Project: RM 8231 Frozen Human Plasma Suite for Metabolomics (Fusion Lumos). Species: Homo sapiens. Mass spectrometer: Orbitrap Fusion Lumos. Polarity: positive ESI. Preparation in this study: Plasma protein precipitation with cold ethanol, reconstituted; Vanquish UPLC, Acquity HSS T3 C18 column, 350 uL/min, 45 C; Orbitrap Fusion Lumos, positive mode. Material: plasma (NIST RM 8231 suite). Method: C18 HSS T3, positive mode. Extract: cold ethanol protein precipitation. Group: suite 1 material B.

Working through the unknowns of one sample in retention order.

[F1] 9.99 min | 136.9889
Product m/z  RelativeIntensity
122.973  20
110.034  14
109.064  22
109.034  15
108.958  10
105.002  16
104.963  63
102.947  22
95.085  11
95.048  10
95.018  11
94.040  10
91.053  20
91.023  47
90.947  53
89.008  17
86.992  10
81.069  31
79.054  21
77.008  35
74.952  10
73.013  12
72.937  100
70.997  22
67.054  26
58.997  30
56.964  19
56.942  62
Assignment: Probably not a sample metabolite as such: iron adduct ion, FeC2H9O3+. Estimated probability 0.97.

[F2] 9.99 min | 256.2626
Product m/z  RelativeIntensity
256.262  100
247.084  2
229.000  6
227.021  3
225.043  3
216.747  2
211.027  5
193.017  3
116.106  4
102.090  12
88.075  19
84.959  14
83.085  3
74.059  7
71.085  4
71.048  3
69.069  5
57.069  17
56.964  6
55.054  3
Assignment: [M+H]+ of C16H33NO; probably Palmitamide, CCCCCCCCCCCCCCCC(N)=O or a near isomer. Likely class: Fatty Acyls. Estimated probability 0.76.
Ranked candidates for C16H33NO [M+H]+: Palmitamide, CCCCCCCCCCCCCCCC(N)=O: 44% | something else: 56%
Peak assignments: 256.262 = C16H34NO+ precursor | 116.106 = C6H14NO+ | 102.090 = C5H12NO+ | 88.075 = C4H10NO+ | 83.085 = C6H11+ | 74.059 = C3H8NO+ | 71.085 = C5H11+ | 71.048 = C4H7O+ | 69.069 = C5H9+ | 57.069 = C4H9+ | 55.054 = C4H7+

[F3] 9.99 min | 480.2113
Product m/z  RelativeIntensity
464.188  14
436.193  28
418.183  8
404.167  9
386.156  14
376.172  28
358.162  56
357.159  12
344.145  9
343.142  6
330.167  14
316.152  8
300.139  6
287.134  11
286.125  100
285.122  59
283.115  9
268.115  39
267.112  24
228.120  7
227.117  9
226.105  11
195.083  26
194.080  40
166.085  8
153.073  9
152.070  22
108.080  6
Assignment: Ion C26H30N3O6+, likely [M+H]+ of C26H29N3O6; structure open. Estimated probability 0.72.
Peak assignments: 386.156 = C21H24NO6+ | 376.172 = C20H26NO6+ | 358.162 = C20H24NO5+ | 344.145 = C19H22NO5+ | 343.142 = C22H19N2O2+ | 330.167 = C19H24NO4+ | 316.152 = C18H22NO4+ | 287.134 = C13H21NO6+• | 286.125 = C13H20NO6+ | 285.122 = C16H17N2O3+ | 283.115 = C14H19O6+ | 267.112 = C16H15N2O2+ | 227.117 = C14H15N2O+ | 194.080 = C10H12NO3+ | 166.085 = C9H12NO2+ | 152.070 = C8H10NO2+ | 108.080 = C7H10N+
